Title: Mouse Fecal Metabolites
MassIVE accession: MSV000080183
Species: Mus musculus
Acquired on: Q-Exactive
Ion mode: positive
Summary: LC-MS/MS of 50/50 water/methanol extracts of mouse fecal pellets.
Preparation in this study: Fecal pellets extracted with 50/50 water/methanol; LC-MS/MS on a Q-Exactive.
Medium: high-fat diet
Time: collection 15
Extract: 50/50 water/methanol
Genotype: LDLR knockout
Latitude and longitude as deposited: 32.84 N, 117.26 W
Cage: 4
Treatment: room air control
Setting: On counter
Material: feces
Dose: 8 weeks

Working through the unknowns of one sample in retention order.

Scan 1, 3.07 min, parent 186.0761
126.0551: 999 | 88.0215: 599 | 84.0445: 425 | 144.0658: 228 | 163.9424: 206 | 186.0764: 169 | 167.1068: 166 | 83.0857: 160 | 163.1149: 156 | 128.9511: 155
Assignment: Ion formula C8H12NO4+; adduct and structure open.

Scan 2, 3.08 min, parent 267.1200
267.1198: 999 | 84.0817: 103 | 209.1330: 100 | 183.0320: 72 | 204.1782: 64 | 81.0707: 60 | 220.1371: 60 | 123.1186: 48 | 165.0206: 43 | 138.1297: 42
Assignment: Fragments with one fitting formula: 81.0707 C6H9+.

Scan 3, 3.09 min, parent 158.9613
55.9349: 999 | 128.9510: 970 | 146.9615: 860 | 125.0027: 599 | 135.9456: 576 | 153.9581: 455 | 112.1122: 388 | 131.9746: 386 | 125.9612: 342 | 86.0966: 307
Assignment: Reads as inorganic or metal-containing ion.

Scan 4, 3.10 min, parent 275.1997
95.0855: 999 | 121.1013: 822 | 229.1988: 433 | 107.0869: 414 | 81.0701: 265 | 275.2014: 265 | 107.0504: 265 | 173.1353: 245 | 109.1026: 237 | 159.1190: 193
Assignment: Ion formula C18H27O2+; adduct and structure open. This scan alone may not settle the call.

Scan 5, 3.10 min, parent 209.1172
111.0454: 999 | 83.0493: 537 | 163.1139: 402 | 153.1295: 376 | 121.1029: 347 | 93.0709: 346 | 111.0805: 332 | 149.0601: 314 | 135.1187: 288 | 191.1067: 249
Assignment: Precursor loses H2O to 191.1067. Fragments with one fitting formula: 93.0709 C7H9+.

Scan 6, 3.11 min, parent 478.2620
126.0221: 999 C2H8NO3S+ | 353.2473: 505 C24H33O2+ | 478.2626: 342 C26H40NO5S+ precursor | 335.2364: 288 C24H31O+ | 243.1741: 217 C17H23O+ | 208.0640: 209 C7H14NO4S+ | 229.1586: 193 C16H21O+ | 225.1637: 172 C17H21+ | 133.1014: 163 C10H13+ | 354.2511: 154
Assignment: C26H40NO5S+; most likely C26H43NO7S as [M+H-2H2O]+. No structure assigned. Class: Steroids and steroid derivatives.
Structure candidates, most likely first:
CC(CCC(=O)NCCS(=O)(=O)O)C1CCC2C3C=CC4CC(=O)CCC4(C)C3CC(O)C12C as [M+H-H2O]+ (in silico) 0.07
CC(CCC(=O)NCCS(=O)(=O)O)C1CCC2=C3CCC4CC(=O)CCC4(C)C3C=CC21C as [M+H]+ (in silico) 0.04
none of these 0.89

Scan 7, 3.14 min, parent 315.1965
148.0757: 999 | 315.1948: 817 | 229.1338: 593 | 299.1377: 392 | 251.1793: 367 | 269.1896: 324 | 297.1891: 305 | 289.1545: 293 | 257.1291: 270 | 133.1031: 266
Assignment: Precursor loses CH2O2 + H2O to 251.1793.

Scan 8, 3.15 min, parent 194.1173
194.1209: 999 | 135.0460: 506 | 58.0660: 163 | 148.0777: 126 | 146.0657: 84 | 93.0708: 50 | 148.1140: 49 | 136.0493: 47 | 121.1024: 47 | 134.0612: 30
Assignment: Fragments with one fitting formula: 121.1024 C9H13+, 93.0708 C7H9+, 58.0660 C3H8N+.

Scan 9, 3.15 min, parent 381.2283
175.1118: 999 C12H15O+ | 193.1226: 954 C12H17O2+ | 363.2166: 699 C21H31O5+ (loss of H2O) | 345.2058: 561 C21H29O4+ (loss of 2 H2O) | 147.1170: 463 C11H15+ | 364.2188: 206 | 176.1152: 170 | 105.0711: 157 C8H9+ | 194.1261: 144 | 346.2092: 136
Assignment: C21H33O6+; most likely C21H32O6 as [M+H]+. No structure assigned.

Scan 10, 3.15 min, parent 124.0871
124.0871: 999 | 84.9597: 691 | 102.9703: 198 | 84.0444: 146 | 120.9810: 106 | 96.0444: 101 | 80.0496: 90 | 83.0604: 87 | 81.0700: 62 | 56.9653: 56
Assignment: Best ion formula, uncertain: C6H10N3+.

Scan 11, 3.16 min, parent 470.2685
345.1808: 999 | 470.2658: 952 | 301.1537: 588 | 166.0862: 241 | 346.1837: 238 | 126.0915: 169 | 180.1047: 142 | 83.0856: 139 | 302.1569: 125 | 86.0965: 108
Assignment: Fragments with one fitting formula: 86.0965 C5H12N+, 83.0856 C6H11+.

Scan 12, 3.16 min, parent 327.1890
168.1020: 999 C9H14NO2+ | 182.1178: 799 C10H16NO2+ | 114.0551: 323 C5H8NO2+ | 169.1055: 117 | 183.1212: 110 | 281.1852: 98 C15H25N2O3+ (loss of CH2O2) | 86.0965: 85 C5H12N+ | 126.0567: 74 | 213.1310: 71 | 254.1178: 65
Assignment: C16H27N2O5+; most likely C16H26N2O5 as [M+H]+. No structure assigned.

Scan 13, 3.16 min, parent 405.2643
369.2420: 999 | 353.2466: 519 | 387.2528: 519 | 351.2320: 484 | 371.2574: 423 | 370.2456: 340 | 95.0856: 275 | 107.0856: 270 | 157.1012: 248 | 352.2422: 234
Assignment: Precursor loses H2O to 387.2528, 2 H2O to 369.2420, 3 H2O to 351.2320. Fragments with one fitting formula: 157.1012 C12H13+, 107.0856 C8H11+, 95.0856 C7H11+.

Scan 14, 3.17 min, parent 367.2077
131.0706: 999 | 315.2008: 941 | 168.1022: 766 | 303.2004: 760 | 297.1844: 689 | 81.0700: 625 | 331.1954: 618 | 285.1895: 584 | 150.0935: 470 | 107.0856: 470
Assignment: Best ion formula, uncertain: C18H32NaO6+. This ion alone may not settle the call. Much of the strong signal is not assigned to this ion.

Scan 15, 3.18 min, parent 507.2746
507.2741: 999 C23H43N2O8S+ precursor | 126.0221: 665 C2H8NO3S+ | 85.0285: 484 C4H5O2+ | 382.2581: 482 C21H36NO5+ | 221.1538: 426 C14H21O2+ | 60.0812: 274 C3H10N+ | 185.1326: 236 C14H17+ | 144.1022: 235 C7H14NO2+ | 203.1464: 215 C11H23OS+ | 175.1481: 210 C13H19+
Assignment: C23H43N2O8S+; most likely C23H42N2O8S as [M+H]+. No structure assigned.
Structure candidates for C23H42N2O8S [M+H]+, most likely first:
C[N+](C)(C)CC(CC(=O)[O-])OC(=O)CCCCCCCC=CCCCC(=O)NCCS(=O)(=O)O (in silico) 0.11
none of these 0.89
